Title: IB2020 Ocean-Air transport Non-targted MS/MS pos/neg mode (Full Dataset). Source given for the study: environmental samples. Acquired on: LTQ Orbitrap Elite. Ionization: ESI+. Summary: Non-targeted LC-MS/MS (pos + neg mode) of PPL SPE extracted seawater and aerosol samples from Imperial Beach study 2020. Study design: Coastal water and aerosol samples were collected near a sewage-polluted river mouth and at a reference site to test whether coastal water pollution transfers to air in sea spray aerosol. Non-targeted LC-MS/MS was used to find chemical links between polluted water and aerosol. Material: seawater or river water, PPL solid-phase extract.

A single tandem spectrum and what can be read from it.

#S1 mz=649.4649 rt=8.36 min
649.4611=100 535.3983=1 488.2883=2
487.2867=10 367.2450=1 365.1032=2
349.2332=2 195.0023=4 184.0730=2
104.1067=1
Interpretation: Tentative composition C36H66NaO8+. Another ion of the same compound would help confirm this.
